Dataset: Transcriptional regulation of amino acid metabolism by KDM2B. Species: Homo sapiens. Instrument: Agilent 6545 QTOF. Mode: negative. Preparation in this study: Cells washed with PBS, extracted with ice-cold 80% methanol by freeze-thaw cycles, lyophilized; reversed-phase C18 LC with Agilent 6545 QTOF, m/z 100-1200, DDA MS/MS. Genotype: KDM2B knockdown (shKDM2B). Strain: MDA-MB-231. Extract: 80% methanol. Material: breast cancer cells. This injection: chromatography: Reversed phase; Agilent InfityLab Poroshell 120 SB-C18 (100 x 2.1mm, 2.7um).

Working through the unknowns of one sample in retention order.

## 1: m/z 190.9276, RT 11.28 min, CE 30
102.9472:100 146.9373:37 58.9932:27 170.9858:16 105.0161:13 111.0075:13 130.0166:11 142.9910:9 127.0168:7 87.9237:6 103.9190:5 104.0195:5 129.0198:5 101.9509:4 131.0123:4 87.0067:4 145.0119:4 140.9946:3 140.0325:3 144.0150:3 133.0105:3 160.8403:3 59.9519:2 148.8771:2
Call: Reads as inorganic or metal-containing ion. Confidence 0.80.

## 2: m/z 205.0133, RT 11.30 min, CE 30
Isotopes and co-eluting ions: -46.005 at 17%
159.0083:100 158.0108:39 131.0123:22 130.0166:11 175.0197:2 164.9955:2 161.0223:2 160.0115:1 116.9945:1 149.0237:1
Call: Tentative composition C10H5O5-. This ion alone may not settle the call. Confidence 0.60.

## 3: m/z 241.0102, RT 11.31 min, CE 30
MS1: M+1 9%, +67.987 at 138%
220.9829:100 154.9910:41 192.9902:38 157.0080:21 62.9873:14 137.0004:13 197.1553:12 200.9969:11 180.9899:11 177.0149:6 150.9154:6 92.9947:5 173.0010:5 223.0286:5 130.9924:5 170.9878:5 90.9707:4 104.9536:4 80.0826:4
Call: Tentative composition C6H4F7O2-.

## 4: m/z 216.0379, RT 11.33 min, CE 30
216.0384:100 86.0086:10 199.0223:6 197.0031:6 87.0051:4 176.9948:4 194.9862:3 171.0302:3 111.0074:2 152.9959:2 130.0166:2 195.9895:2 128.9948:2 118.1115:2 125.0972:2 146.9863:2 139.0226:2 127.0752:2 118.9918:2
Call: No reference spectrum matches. Formula: undetermined.

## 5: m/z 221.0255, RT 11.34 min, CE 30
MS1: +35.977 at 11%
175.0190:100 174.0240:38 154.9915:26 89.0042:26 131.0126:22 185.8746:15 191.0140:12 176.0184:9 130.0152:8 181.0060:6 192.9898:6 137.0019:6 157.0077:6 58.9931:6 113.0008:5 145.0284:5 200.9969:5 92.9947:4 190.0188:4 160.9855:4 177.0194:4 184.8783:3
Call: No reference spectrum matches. Formula: undetermined. Mass differences fit CH2O to 191.0140, CH2O2 to 175.0190.

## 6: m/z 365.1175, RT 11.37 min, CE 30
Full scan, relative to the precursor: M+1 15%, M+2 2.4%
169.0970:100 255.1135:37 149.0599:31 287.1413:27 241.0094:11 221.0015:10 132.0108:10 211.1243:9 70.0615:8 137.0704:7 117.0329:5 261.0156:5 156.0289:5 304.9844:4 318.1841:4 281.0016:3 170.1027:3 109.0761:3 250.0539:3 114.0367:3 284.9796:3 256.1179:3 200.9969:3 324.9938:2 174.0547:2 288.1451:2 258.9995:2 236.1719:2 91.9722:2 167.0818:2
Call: Tentatively COC(=O)C(NC(=O)Cc1ccccc1)C1NC(C(=O)O)C(C)(C)S1 (C17H22N2O5S, [M-H]-). Class: Carboxylic acids and derivatives. Confidence 0.54.
Fragment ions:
  117.0329 = C8H5O-
  132.0108 = C4H6NO2S-
  137.0704 = C7H9N2O-
  149.0599 = C9H9O2-
  156.0289 = C6H6NO4-
  169.0970 = C8H13N2O2-
  221.0015 = C9H5N2O3S-
Chance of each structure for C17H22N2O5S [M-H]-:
  COC(=O)C(NC(=O)Cc1ccccc1)C1NC(C(=O)O)C(C)(C)S1: 54%
  COC(=O)C(=CNC(C(=O)O)C(C)(C)S)NC(=O)Cc1ccccc1: 6%
  none of these: 40%

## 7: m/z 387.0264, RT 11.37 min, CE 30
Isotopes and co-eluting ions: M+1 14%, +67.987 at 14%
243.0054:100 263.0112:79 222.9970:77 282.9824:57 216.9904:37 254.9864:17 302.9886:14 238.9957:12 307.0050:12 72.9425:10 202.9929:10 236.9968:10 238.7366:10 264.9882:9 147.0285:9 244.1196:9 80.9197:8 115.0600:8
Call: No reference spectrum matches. Candidate ion formulas, none certain: C15H10F3N2O5S-, score 0.28.

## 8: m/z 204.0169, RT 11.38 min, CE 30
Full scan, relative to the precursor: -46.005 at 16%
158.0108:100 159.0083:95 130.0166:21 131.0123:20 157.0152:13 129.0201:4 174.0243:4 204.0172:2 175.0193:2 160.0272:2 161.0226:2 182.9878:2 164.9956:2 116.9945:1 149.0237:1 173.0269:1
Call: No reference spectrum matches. Formula: undetermined. Mass differences fit CH2O2 to 158.0108, C2H2O3 to 130.0166.

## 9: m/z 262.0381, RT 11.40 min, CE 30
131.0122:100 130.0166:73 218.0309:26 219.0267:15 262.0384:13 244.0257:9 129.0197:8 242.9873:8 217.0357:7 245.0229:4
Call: Reads as metal adduct ion. Confidence 0.60.

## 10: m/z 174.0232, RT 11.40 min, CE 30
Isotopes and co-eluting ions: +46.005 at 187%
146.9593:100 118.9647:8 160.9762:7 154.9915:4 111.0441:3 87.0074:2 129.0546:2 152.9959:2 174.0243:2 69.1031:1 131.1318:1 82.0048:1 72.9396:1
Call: Reads as inorganic or metal-containing ion. Confidence 0.80.

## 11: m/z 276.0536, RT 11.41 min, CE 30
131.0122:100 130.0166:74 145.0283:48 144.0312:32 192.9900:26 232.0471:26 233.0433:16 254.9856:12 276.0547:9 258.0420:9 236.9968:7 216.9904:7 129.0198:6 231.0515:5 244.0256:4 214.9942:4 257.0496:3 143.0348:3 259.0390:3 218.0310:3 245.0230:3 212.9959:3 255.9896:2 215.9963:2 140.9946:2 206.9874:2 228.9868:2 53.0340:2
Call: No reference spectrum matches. Candidate ion formulas, none certain: C13H11ClN3O2-, score 0.22.

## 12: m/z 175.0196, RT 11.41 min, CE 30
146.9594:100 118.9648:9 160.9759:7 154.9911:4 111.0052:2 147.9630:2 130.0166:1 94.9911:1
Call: Reads as inorganic or metal-containing ion. Confidence 0.80.

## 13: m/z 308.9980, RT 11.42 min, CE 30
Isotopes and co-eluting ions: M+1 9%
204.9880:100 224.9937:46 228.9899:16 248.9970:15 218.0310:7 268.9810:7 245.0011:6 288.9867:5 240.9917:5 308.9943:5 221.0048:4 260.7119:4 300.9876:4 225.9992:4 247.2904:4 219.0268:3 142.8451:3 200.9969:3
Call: C7H5F7NaO4-; most likely C6H5F7O2 as [M-H+HCOONa]-. No structure assigned. This ion alone may not settle the call. Confidence 0.73.
Fragment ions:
  224.9937 = C6H3F5NaO2-
  240.9917 = C5H3F6O4-
  248.9970 = C7H3F6O3-
  308.9943 = C7H5F7NaO4- (precursor)

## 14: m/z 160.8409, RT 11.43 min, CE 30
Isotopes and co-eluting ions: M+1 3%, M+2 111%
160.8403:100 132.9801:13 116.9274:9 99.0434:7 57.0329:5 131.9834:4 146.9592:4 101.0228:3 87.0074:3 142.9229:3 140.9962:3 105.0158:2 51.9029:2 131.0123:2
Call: Reads as inorganic or metal-containing ion. This scan alone may not settle the call. Confidence 0.78.

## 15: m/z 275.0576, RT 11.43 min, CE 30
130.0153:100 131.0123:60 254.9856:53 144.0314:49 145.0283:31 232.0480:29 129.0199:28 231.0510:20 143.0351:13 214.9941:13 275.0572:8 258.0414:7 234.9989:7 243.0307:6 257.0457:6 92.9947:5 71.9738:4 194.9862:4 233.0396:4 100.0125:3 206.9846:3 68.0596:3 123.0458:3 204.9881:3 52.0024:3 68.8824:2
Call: Reads as nickel adduct ion (NiC12H15N3O-). Confidence 0.51.

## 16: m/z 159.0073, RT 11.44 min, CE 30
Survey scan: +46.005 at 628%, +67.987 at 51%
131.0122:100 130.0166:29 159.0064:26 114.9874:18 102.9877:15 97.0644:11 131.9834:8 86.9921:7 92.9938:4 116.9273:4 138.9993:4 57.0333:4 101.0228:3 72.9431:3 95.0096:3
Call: C9H3O3-; most likely C9H4O3 as [M-H]-. No structure assigned. Confidence 0.83.
